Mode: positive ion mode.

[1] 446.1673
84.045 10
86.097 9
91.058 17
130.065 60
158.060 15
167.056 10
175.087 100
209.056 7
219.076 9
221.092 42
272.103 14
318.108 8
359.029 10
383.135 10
Main product ions: 383.135 C19H19N4O5+, 272.103 C14H14N3O3+, 221.092 C11H13N2O3+, 175.087 C10H11N2O+, 158.060 C10H8NO+, 130.065 C9H8N+. C20H24N5O7+; most likely C20H23N5O7 as [M+H]+. No structure assigned. (p = 0.78). Retention 368 s.
Ranked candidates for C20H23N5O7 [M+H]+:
- NC(=O)CC(NC(=O)C1CCC(=O)N1)C(=O)NC(Cc1c[nH]c2ccc(O)cc12)C(=O)O (in silico) (0.10)
- not listed (0.90)

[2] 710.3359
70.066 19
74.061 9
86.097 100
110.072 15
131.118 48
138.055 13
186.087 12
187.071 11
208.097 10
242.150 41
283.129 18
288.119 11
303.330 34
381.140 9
Low-mass fragments fit 138.055 C7H8NO2+, 131.118 C6H15N2O+, 110.072 C5H8N3+, 86.097 C5H12N+, 74.061 C3H8NO+, 70.066 C4H8N+. Often a marker: 110.072 (histidine immonium), 86.097 (leucine or isoleucine immonium), 70.066 (proline immonium); isomers are possible. No formula scored well. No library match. Retention 372 s.

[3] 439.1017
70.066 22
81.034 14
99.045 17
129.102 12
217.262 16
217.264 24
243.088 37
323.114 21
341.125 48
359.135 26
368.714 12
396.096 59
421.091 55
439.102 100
Losses from the precursor: H2O to 421.091, HNCO to 396.096, HPO3 to 359.135, H3PO4 to 341.125. C17H20N4O8P+; most likely C17H19N4O8P as [M+H]+. No structure assigned. Class: Pteridines and derivatives. (p = 0.89). Retention 374 s.
Ranked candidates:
- Cc1cc2nc3c(O)nc(=O)nc-3n(CC(O)C(O)C3COP(=O)(O)O3)c2cc1C as [M+H]+ (0.08)
- flavin mononucleotide, Cc1cc2nc3c(O)nc(=O)nc-3n(CC(O)C(O)C(O)COP(=O)(O)O)c2cc1C as [M+H-H2O]+ (0.04)
- not listed (0.88)

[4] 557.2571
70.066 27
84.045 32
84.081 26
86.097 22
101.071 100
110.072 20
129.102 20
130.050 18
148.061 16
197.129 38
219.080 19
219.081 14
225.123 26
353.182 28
Low-mass fragments fit 130.050 C5H8NO3+, 129.102 C6H13N2O+, 110.072 C5H8N3+, 101.071 C4H9N2O+, 86.097 C5H12N+, 84.081 C5H10N+, 84.045 C4H6NO+, 70.066 C4H8N+. Often a marker: 110.072 (histidine immonium), 86.097 (leucine or isoleucine immonium), 84.081 (lysine or pipecolate immonium); isomers are possible. No formula scored well. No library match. Retention 377 s.

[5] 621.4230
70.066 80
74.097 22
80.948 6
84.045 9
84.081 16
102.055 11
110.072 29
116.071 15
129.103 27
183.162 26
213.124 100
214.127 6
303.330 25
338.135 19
Low-mass fragments fit 129.103 C6H13N2O+, 116.071 C5H10NO2+, 110.072 C5H8N3+, 102.055 C4H8NO2+, 84.081 C5H10N+, 84.045 C4H6NO+, 74.097 C4H12N+. Often a marker: 110.072 (histidine immonium), 84.081 (lysine or pipecolate immonium); isomers are possible. No formula scored well. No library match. Retention 384 s.

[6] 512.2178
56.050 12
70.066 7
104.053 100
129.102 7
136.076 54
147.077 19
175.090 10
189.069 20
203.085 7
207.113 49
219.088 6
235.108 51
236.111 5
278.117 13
Ion formula probably C22H34N5O7S+. (p = 0.63). Retention 384 s.
Ranked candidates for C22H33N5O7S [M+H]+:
- CSCCC(NC(=O)C(C)NC(=O)C(Cc1ccc(O)cc1)NC(=O)C(C)N)C(=O)NCC(=O)O (0.14)
- Met-Phe-Ser-Gln, CSCCC(N)C(=O)NC(Cc1ccccc1)C(=O)NC(CO)C(=O)NC(CCC(N)=O)C(=O)O (0.03)
- not listed (0.83)

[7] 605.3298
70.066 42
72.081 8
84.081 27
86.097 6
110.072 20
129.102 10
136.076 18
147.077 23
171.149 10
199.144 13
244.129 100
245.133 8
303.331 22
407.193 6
Ion formula probably C29H45N6O8+. (p = 0.61). Retention 386 s.

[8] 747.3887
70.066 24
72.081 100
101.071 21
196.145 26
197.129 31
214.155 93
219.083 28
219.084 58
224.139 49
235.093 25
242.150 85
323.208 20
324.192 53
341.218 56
Low-mass fragments fit 101.071 C4H9N2O+, 72.081 C4H10N+, 70.066 C4H8N+. Often a marker: 70.066 (proline immonium); isomers are possible. No formula scored well. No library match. Retention 386 s.

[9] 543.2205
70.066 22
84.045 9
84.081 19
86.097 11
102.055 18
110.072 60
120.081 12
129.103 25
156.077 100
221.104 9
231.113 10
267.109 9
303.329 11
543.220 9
Ion formula probably C25H31N6O8+. (p = 0.86). Retention 399 s.

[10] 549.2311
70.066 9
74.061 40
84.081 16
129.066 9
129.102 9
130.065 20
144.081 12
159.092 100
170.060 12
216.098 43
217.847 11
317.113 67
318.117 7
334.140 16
Main product ions: 317.113 C16H17N2O5+, 216.098 C8H14N3O4+, 159.092 C10H11N2+, 130.065 C9H8N+, 84.081 C5H10N+, 74.061 C3H8NO+. Ion formula probably C24H33N6O9+. (p = 0.58). Retention 401 s.

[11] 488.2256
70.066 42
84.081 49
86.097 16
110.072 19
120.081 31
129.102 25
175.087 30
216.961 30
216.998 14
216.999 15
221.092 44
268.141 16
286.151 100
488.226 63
C22H30N7O6+; most likely C22H29N7O6 as [M+H]+. No structure assigned. A better scan would help confirm this. (p = 0.85). Retention 405 s.
Ranked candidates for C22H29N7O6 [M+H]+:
- N=C(N)NCCCC(NC(=O)C1CCC(=O)N1)C(=O)NC(Cc1c[nH]c2ccc(O)cc12)C(=O)O (in silico) (0.17)
- not listed (0.83)

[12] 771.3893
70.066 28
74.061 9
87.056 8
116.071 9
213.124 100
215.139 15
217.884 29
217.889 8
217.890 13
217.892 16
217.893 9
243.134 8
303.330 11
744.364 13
Low-mass fragments fit 116.071 C5H10NO2+, 87.056 C3H7N2O+, 74.061 C3H8NO+. No formula scored well. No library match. Retention 410 s.

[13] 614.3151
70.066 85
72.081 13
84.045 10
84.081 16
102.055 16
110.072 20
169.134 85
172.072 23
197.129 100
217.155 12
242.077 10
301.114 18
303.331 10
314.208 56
Low-mass fragments fit 172.072 C6H10N3O3+, 169.134 C9H17N2O+, 110.072 C5H8N3+, 102.055 C4H8NO2+, 84.081 C5H10N+, 84.045 C4H6NO+, 72.081 C4H10N+, 70.066 C4H8N+. Often a marker: 110.072 (histidine immonium), 84.081 (lysine or pipecolate immonium), 70.066 (proline immonium); isomers are possible. No formula scored well. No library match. Retention 413 s.

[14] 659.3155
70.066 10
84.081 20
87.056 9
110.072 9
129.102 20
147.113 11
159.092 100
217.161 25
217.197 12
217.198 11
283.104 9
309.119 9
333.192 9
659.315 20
Low-mass fragments fit 159.092 C10H11N2+, 147.113 C6H15N2O2+, 129.102 C6H13N2O+, 110.072 C5H8N3+, 87.056 C3H7N2O+, 84.081 C5H10N+, 70.066 C4H8N+. Often a marker: 159.092 (tryptophan immonium), 84.081 (lysine or pipecolate immonium); isomers are possible. No formula scored well. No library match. Retention 415 s.

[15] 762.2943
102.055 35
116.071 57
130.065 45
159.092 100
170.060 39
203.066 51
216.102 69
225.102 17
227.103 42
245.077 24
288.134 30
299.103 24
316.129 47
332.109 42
Ion formula probably C33H44N7O14+. (p = 0.60). Retention 429 s.
Ranked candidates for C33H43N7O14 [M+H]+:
- NC(Cc1c[nH]c2ccccc12)C(=O)NC(CCC(=O)O)C(=O)NC(CO)C(=O)NC(CC(=O)O)C(=O)NC(CCC(=O)O)C(=O)N1CCCC1C(=O)O (in silico) (0.10)
- not listed (0.90)

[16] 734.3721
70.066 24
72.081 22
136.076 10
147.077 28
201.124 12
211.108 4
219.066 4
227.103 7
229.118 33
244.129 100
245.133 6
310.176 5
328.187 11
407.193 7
Ion formula probably C34H52N7O11+. (p = 0.75). Retention 440 s.

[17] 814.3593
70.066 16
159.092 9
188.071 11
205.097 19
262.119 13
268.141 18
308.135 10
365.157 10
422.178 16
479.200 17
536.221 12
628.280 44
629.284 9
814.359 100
Low-mass fragments fit 159.092 C10H11N2+, 70.066 C4H8N+. Often a marker: 159.092 (tryptophan immonium), 70.066 (proline immonium); isomers are possible. No formula scored well. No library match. Retention 470 s.

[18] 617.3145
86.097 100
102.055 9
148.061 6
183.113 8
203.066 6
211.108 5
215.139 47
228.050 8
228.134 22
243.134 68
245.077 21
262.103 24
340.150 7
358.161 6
Fragment formulas: 243.134 C11H19N2O4+, 86.097 C5H12N+. C26H45N6O11+; most likely C26H44N6O11 as [M+H]+. No structure assigned. (p = 0.83). Retention 496 s.

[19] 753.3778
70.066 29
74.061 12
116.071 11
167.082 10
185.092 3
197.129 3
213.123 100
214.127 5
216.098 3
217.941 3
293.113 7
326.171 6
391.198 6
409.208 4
Low-mass fragments fit 167.082 C8H11N2O2+, 116.071 C5H10NO2+, 74.061 C3H8NO+, 70.066 C4H8N+. Often a marker: 70.066 (proline immonium); isomers are possible. No formula scored well. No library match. Retention 520 s.

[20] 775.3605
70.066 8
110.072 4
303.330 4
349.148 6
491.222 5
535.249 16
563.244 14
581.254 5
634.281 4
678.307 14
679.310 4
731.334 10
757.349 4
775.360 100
Low-mass fragments fit 110.072 C5H8N3+, 70.066 C4H8N+. Often a marker: 110.072 (histidine immonium), 70.066 (proline immonium); isomers are possible. No formula scored well. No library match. Retention 533 s.

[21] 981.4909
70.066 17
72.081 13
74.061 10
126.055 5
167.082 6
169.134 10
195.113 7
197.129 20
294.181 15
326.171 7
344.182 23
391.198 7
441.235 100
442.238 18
Low-mass fragments fit 169.134 C9H17N2O+, 167.082 C8H11N2O2+, 126.055 C6H8NO2+, 74.061 C3H8NO+, 72.081 C4H10N+. No formula scored well. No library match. Retention 599 s.

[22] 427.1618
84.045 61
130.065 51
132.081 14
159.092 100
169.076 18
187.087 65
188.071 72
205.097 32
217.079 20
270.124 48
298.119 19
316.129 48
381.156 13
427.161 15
Losses from the precursor: C5H7NO3 to 298.119. Fragment formulas: 316.129 C16H18N3O4+, 188.071 C11H10NO2+, 187.087 C11H11N2O+, 159.092 C10H11N2+, 130.065 C9H8N+, 84.045 C4H6NO+. C21H23N4O6+; most likely C21H22N4O6 as [M+H]+. No structure assigned. Class: Carboxylic acids and derivatives. (p = 0.84). Retention 636 s.

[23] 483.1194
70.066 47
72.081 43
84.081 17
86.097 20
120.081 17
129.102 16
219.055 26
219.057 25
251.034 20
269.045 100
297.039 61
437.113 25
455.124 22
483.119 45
Low-mass fragments fit 129.102 C6H13N2O+, 120.081 C8H10N+, 86.097 C5H12N+, 84.081 C5H10N+, 72.081 C4H10N+, 70.066 C4H8N+. Often a marker: 120.081 (phenylalanine immonium), 86.097 (leucine or isoleucine immonium), 84.081 (lysine or pipecolate immonium); isomers are possible. Tentative formulas, best first: C27H19N2O7+ (score 0.70, explains 90%); C19H23N4O9S+ (score 0.09, explains 100%). Top candidate: [M+H]+ of C27H18N2O7. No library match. Retention 637 s.

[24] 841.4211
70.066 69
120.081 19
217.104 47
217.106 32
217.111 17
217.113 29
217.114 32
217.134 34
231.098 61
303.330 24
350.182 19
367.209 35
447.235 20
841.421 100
Low-mass fragments fit 120.081 C8H10N+. Often a marker: 120.081 (phenylalanine immonium); isomers are possible. No formula scored well. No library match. Retention 675 s.

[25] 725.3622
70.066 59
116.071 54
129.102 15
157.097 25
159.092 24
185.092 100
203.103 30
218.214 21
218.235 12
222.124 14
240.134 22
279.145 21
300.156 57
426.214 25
Low-mass fragments fit 159.092 C10H11N2+, 157.097 C7H13N2O2+, 129.102 C6H13N2O+, 116.071 C5H10NO2+, 70.066 C4H8N+. Often a marker: 159.092 (tryptophan immonium), 70.066 (proline immonium); isomers are possible. No formula scored well. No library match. Retention 677 s.

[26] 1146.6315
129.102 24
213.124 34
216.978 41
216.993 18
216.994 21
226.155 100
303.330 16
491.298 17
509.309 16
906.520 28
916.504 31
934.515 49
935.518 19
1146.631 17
Peaks explained: 226.155 C11H20N3O2+, 216.994 C2H5N2O10+, 213.124 C10H17N2O3+, 129.102 C6H13N2O+. C56H84N13O13+; most likely C56H83N13O13 as [M+H]+. No structure assigned. (p = 0.80). Retention 679 s.

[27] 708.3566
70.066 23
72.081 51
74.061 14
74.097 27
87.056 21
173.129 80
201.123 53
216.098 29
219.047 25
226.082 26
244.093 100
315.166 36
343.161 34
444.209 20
Ion formula probably C32H50N7O11+. (p = 0.60). Retention 682 s.

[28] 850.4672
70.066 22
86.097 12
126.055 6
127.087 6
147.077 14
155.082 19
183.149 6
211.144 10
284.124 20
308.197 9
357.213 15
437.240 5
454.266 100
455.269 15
Low-mass fragments fit 155.082 C7H11N2O2+, 147.077 C5H11N2O3+, 127.087 C6H11N2O+, 126.055 C6H8NO2+, 86.097 C5H12N+, 70.066 C4H8N+. Often a marker: 70.066 (proline immonium); isomers are possible. No formula scored well. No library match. Retention 696 s.

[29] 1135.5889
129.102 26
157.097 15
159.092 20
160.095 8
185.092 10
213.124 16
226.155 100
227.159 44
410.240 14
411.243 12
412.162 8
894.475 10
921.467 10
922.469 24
Low-mass fragments fit 159.092 C10H11N2+, 157.097 C7H13N2O2+, 129.102 C6H13N2O+. Often a marker: 159.092 (tryptophan immonium); isomers are possible. No formula scored well. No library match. Retention 745 s.

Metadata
Source: Vipera
Instrument: Q Exactive HF
Preparation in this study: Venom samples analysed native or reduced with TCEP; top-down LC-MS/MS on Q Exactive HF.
Treatment: native (not reduced)
Material: venom
Study: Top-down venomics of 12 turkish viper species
Tags: Venom, Top-down proteomics, Top-down venomics
